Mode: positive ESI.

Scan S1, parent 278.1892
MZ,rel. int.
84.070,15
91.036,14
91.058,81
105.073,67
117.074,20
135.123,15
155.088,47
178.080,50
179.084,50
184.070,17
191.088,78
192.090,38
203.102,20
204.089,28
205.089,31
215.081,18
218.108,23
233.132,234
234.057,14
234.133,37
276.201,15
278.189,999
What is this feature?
Composition C20H24N+; not identified further. This scan alone may not settle the call. Elutes at 4.1 min.

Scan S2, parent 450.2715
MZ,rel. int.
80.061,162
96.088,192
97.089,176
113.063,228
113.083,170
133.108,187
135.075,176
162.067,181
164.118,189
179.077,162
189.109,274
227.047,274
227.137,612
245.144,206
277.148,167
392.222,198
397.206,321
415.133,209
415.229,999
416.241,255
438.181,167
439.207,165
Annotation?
Composition C21H40NO9+; not identified further. This scan alone may not settle the call. Elutes at 4.4 min.

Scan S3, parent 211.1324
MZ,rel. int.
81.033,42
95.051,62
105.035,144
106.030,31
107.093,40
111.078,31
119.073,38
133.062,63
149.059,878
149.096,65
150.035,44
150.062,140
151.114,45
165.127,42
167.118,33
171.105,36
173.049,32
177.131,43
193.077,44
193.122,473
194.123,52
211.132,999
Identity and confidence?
C12H19O3+; most likely C12H18O3 as [M+H]+. No structure assigned. Confidence 0.81. Elutes at 4.4 min.
Peak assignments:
- m/z 81.033 C5H5O+
- m/z 95.051 C6H7O+
- m/z 105.035 C7H5O+
- m/z 149.059 C9H9O2+
- m/z 149.096 C10H13O+
- m/z 165.127 C11H17O+
- m/z 193.122 C12H17O2+
- m/z 211.132 C12H19O3+ (precursor)

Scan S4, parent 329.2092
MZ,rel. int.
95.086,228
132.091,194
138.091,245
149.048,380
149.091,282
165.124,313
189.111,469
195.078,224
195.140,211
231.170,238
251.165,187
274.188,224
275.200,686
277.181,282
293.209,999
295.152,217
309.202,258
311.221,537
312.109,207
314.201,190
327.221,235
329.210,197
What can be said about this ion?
Mass differences fit HF to 309.202, C6H6 to 251.165. Formula: undetermined. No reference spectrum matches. Elutes at 4.5 min.

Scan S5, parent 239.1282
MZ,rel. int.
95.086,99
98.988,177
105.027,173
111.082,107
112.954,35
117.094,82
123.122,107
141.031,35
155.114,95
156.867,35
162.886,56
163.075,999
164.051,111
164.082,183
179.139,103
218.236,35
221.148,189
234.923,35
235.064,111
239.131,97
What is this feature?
C13H19O4+; most likely C13H18O4 as [M+H]+. No structure assigned. This scan alone may not settle the call. Confidence 0.86. Elutes at 4.7 min.
Candidates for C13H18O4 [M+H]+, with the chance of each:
- 1-(2-hydroxypropoxy)propan-2-yl benzoate, CC(O)COCC(C)OC(=O)c1ccccc1: 0.31
- 1-(1-hydroxypropan-2-yloxy)propan-2-yl benzoate, CC(CO)OCC(C)OC(=O)c1ccccc1: 0.07
- other: 0.62
Peak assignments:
- m/z 95.086 C7H11+
- m/z 111.082 C7H11O+
- m/z 163.075 C10H11O2+

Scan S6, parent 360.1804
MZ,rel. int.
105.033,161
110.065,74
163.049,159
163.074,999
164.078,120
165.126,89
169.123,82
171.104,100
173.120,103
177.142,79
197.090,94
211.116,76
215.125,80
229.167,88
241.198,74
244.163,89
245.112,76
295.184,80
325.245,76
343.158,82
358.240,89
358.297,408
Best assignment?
Ion formula probably C20H26NO5+. Confidence 0.57. Elutes at 4.7 min.
Candidates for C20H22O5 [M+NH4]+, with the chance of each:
- Di(propylene glycol) dibenzoate, CC(COCC(C)OC(=O)c1ccccc1)OC(=O)c1ccccc1: 0.22
- 2-(2-benzoyloxypropoxy)propyl benzoate, CC(COC(=O)c1ccccc1)OCC(C)OC(=O)c1ccccc1: 0.03
- other: 0.75
Peak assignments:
- m/z 105.033 C7H5O+
- m/z 163.074 C10H11O2+
- m/z 169.123 C10H17O2+
- m/z 343.158 C20H23O5+

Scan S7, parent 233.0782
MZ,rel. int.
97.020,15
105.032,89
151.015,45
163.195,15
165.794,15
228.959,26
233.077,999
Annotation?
[M+Na]+ of C11H14O4, probably 2-(2-Hydroxyethoxy)ethyl benzoate, O=C(OCCOCCO)c1ccccc1. Another ion of the same compound would help confirm this. Confidence 0.77. Elutes at 4.9 min.

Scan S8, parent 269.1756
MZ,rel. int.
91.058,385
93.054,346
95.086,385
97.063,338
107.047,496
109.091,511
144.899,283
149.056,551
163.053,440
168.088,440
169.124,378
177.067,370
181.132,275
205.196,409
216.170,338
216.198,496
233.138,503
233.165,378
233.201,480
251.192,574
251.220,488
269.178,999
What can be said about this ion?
Ion formula probably C15H25O4+. This scan alone may not settle the call. Much of the strong signal is not assigned to this ion. Elutes at 4.9 min.

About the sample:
Species: Homo sapiens
MS platform: maXis
Run details: treatment: decomposition of donor body outdoors; extract: 80% methanol; material: skin swab; clinical group: deceased; method: reverse phase C18, positive ESI, maXis II
Project: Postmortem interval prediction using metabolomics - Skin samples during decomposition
